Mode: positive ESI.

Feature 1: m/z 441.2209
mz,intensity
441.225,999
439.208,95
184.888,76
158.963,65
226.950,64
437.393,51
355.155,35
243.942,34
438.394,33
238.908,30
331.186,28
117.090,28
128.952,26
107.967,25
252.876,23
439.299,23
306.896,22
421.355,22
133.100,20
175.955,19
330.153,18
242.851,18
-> Best ion formula, uncertain: C24H34NaO6+. It comes off at 490 s.

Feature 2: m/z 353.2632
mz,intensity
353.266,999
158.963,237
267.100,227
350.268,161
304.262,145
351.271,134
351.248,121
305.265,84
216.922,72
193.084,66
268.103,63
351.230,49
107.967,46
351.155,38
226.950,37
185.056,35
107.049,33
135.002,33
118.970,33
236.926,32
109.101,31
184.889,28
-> Small ions: 109.101 C8H13+, 107.049 C7H7O+. It comes off at 510 s.

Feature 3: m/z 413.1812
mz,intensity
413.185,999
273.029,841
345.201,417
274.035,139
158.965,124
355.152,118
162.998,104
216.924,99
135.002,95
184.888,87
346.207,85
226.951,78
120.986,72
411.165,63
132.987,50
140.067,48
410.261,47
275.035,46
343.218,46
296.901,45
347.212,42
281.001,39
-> Best ion formula, uncertain: C22H31NaO4P+. It comes off at 524 s.

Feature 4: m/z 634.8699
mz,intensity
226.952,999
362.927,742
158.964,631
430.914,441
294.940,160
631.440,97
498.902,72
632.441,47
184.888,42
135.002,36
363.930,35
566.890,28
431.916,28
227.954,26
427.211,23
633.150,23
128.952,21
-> Reads as inorganic or metal-containing ion. Confidence 0.80. It comes off at 579 s.

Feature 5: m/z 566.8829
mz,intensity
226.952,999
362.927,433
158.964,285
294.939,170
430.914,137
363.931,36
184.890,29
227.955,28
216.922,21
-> Reads as inorganic or metal-containing ion. Confidence 0.80. It comes off at 580 s.

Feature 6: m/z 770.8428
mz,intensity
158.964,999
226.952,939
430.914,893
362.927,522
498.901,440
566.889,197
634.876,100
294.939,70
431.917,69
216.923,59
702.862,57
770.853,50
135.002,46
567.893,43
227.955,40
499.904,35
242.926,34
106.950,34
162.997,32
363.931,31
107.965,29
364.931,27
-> Probably not a sample metabolite as such: salt cluster ion, C11H7O18F6Na10+. Confidence 0.90. It comes off at 595 s.

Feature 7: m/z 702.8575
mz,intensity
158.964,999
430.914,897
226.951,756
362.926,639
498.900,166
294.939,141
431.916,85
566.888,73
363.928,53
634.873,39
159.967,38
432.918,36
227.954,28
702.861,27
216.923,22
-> Probably not a sample metabolite as such: salt cluster ion, C10H6O16F6Na9+. Confidence 0.91. It comes off at 608 s.

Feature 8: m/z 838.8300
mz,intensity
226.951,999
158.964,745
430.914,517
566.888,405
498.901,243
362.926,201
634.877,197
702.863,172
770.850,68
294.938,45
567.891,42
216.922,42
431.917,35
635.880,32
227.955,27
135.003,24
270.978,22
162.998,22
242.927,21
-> Probably not a sample metabolite as such: salt cluster ion, C12H8O20F6Na11+. Confidence 0.89. It comes off at 609 s.

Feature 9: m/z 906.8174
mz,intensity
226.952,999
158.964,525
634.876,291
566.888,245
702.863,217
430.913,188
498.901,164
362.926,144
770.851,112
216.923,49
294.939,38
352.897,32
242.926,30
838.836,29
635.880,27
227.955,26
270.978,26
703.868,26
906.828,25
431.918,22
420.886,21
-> Probably not a sample metabolite as such: salt cluster ion, C13H13O26Na14+. Confidence 0.50. It comes off at 610 s.

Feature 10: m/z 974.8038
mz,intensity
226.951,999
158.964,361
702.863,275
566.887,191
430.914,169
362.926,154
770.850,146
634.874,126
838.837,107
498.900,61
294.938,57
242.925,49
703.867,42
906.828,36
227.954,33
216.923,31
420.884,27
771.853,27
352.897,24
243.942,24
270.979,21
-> Probably not a sample metabolite as such: salt cluster ion, C14H14O28Na15+. Confidence 0.55. It comes off at 611 s.

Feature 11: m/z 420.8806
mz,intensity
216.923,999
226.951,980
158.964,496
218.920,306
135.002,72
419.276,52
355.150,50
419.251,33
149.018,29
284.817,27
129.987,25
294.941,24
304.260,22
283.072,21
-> Reads as inorganic or metal-containing ion. Confidence 0.80. It comes off at 613 s.

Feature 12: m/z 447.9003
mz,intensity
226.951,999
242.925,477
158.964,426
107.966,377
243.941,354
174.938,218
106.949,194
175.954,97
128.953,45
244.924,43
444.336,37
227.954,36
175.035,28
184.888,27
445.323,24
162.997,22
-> Reads as inorganic or metal-containing ion. Confidence 0.80. It comes off at 633 s.

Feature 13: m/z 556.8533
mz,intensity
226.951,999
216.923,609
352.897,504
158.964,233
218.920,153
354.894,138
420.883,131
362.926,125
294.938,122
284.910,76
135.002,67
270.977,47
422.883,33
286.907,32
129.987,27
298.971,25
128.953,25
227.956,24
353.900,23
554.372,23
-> Reads as inorganic or metal-containing ion. Confidence 0.80. It comes off at 640 s.

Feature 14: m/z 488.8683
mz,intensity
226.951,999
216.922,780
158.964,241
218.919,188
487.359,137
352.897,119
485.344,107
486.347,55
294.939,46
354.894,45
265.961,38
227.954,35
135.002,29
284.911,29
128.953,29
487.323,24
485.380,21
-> Reads as inorganic or metal-containing ion. Confidence 0.80. It comes off at 650 s.

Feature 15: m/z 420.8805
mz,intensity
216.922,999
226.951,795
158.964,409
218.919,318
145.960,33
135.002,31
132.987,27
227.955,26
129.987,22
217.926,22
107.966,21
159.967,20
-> Reads as inorganic or metal-containing ion. Confidence 0.80. It comes off at 651 s.

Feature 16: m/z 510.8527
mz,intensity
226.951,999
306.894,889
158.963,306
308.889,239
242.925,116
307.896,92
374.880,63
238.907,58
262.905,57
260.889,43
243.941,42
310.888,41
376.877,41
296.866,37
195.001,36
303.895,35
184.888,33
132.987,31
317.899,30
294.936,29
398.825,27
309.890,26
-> Reads as inorganic or metal-containing ion. Confidence 0.80. It comes off at 678 s.

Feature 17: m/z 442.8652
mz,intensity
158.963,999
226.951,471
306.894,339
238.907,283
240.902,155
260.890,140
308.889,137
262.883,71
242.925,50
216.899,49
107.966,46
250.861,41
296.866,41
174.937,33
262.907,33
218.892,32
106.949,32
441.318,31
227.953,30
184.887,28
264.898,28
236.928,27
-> Reads as inorganic or metal-containing ion. Confidence 0.80. It comes off at 679 s.

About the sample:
Organism: Phlox adsurgens
Acquired on: maXis
Preparation in this study: Aerial material freeze-dried and extracted three times with methanol; analysed on a maXis qTOF mass spectrometer.
Run details: method: maXis qTOF; extract: methanol; material: aerial parts
Data set: Phlox absurgens aerial extract
